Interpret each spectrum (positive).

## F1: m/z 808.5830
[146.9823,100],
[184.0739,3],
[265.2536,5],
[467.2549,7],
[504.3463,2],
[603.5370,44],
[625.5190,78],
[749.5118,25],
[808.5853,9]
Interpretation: Composition C44H84NNaO8P+; not identified further. Retention time: 20.7 min.
Assigned peaks: 808.5853 C44H84NNaO8P+ (precursor) | 749.5118 C41H75NaO8P+ (loss of C3H9N) | 603.5370 C39H71O4+ | 467.2549 C23H41NaO6P+ | 265.2536 C18H33O+ | 146.9823 C2H5NaO4P+

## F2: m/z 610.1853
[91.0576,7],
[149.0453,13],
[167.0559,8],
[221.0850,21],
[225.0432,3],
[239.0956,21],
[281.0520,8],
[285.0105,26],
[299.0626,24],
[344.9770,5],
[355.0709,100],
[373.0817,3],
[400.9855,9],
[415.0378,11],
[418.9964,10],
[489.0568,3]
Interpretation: Likely siloxane background ion. Retention time: 20.7 min.

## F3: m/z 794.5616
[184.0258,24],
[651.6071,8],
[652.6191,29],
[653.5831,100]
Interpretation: Tentative composition C45H79NO8P+. The selected precursor is its M+2 isotope peak. Retention time: 20.8 min.

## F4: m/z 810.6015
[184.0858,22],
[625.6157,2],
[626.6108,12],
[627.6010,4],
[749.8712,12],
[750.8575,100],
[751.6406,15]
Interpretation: Tentative composition C46H85NO8P+. This scan alone may not settle the call. Much of the strong signal is not assigned to this ion. Retention time: 20.8 min.

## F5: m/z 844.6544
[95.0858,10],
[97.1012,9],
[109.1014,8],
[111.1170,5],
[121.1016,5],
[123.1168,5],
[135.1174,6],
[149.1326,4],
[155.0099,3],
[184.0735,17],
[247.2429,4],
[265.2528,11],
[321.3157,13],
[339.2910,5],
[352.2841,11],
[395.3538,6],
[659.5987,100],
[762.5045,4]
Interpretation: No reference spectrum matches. No formula scored well. Small ions: 135.1174 C10H15+, 121.1016 C9H13+, 109.1014 C8H13+, 97.1012 C7H13+, 95.0858 C7H11+. Retention time: 20.9 min.

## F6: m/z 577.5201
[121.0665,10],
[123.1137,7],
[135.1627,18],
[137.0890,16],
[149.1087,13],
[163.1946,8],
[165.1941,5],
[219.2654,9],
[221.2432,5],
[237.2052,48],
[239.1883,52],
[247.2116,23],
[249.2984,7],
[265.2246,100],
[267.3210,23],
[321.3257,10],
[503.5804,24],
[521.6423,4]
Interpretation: Composition C37H69O4+; not identified further. This scan alone may not settle the call. Much of the strong signal is not assigned to this ion. Retention time: 21.1 min.

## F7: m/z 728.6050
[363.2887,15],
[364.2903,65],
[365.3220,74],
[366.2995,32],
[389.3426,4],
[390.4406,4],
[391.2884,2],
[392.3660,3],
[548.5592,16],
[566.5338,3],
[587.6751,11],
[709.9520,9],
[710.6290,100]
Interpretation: Tentative composition C42H82NO8+. This scan alone may not settle the call. Much of the strong signal is not assigned to this ion. Retention time: 21.2 min.

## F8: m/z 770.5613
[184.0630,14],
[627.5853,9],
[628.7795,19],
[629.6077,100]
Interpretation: Tentative composition C43H79NO8P+. The selected precursor is its M+2 isotope peak. Retention time: 21.2 min.

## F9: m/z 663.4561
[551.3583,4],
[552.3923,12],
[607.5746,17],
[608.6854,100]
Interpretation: Composition C42H64O4P+; not identified further. This scan alone may not settle the call. Much of the strong signal is not assigned to this ion. Retention time: 21.4 min.

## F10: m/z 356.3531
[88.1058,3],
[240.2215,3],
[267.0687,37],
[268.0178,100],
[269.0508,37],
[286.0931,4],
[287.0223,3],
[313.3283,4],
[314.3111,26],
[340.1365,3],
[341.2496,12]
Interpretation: Composition C22H46NO2+; not identified further. Much of the strong signal is not assigned to this ion. Retention time: 21.4 min.

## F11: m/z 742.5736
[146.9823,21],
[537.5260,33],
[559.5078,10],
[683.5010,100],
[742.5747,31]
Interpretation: C40H82NNaO7P+; most likely C40H82NO7P as [M+Na]+. No structure assigned. Likely class: Glycerophospholipids. Retention time: 21.6 min.
Assigned peaks: 742.5747 C40H82NNaO7P+ (precursor) | 683.5010 C37H73NaO7P+ (loss of C3H9N) | 559.5078 C35H68NaO3+ | 537.5260 C35H69O3+ | 146.9823 C2H5NaO4P+

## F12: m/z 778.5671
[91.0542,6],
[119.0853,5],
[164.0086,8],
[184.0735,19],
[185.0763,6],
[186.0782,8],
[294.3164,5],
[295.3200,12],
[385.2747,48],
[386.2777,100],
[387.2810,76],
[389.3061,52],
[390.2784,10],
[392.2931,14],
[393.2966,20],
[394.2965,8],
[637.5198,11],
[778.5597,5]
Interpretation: Tentative composition C45H79NO7P+. The selected precursor is its M+2 isotope peak. Retention time: 21.6 min.

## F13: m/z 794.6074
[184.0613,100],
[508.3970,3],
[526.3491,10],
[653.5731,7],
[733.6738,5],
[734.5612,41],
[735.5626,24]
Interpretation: Tentatively the lipid PC O-38:5 (C46H84NO7P, [M+H]+). This scan alone may not settle the call. Retention time: 21.7 min.
Assigned peaks: 734.5612 C44H79O6P+• | 184.0613 C8H10NO4+

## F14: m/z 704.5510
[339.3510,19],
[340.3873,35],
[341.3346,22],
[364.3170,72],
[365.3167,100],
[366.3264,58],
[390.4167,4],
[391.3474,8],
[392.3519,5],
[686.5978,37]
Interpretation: Tentative composition C39H77NO7P+. The selected precursor is its M+2 isotope peak. Retention time: 21.9 min.

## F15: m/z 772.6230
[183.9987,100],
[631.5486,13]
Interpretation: Tentative composition C44H87NO7P+. Retention time: 22.0 min.

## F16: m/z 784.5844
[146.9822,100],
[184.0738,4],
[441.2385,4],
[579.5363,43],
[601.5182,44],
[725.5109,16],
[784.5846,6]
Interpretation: Tentative composition C42H84NNaO8P+. Retention time: 22.1 min.
Assigned peaks: 784.5846 C42H84NNaO8P+ (precursor) | 725.5109 C39H75NaO8P+ (loss of C3H9N) | 601.5182 C37H70NaO4+ | 579.5363 C37H71O4+ | 441.2385 C21H39NaO6P+ | 146.9822 C2H5NaO4P+

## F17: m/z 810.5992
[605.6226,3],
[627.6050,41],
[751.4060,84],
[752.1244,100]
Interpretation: Composition C44H86NNaO8P+; not identified further. This scan alone may not settle the call. Much of the strong signal is not assigned to this ion. Retention time: 22.2 min.

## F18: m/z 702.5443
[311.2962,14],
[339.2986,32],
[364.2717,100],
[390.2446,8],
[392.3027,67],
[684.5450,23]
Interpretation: Tentative composition C39H77NO7P+. Retention time: 22.2 min.

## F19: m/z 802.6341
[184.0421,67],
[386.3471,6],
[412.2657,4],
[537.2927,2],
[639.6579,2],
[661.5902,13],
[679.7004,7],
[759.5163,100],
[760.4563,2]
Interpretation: Tentative composition C45H89NO8P+. This scan alone may not settle the call. Much of the strong signal is not assigned to this ion. Retention time: 22.7 min.

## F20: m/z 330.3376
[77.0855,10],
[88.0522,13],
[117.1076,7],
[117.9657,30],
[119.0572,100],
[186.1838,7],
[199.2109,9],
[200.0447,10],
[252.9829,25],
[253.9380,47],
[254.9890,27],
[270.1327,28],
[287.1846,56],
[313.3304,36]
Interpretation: Tentative composition C20H44NO2+. Much of the strong signal is not assigned to this ion. Retention time: 22.7 min.

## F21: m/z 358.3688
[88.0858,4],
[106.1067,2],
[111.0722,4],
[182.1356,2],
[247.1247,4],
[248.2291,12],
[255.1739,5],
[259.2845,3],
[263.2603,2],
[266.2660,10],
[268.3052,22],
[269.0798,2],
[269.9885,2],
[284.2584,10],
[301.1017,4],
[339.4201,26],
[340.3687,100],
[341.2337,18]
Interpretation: Tentative composition C22H48NO2+. Much of the strong signal is not assigned to this ion. Retention time: 22.8 min.

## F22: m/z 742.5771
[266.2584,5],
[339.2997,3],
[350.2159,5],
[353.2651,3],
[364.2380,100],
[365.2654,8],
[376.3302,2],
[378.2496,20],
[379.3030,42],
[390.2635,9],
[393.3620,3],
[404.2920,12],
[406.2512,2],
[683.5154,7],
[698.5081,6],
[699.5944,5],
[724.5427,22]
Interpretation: Tentative composition C42H81NO7P+. This scan alone may not settle the call. Retention time: 22.8 min.
Assigned peaks: 724.5427 C42H77O7P+• | 404.2920 C25H40O4+•

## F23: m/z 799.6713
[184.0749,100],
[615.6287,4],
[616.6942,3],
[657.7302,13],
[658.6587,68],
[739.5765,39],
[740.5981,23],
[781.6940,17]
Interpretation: Composition C46H92N2O6P+; not identified further. Retention time: 22.8 min.

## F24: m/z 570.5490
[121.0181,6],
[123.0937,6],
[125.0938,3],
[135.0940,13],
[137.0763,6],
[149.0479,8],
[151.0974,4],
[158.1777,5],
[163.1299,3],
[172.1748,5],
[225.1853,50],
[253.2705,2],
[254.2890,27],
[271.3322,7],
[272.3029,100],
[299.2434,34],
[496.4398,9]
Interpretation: Tentative composition C35H72NO4+. This scan alone may not settle the call. Much of the strong signal is not assigned to this ion. Retention time: 22.8 min.

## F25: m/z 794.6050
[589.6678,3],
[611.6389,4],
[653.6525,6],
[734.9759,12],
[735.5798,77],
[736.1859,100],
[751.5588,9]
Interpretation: Composition C44H86NNaO7P+; not identified further. This scan alone may not settle the call. Much of the strong signal is not assigned to this ion. Retention time: 22.9 min.

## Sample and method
Sample origin: Homo sapiens
Acquired on: LTQ Orbitrap Velos
Preparation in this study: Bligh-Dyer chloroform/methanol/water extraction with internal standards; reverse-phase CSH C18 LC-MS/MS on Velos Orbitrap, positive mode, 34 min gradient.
Sample metadata: time: 48 h; material: cells; strain: HEK293T; treatment: GFP plasmid
Study: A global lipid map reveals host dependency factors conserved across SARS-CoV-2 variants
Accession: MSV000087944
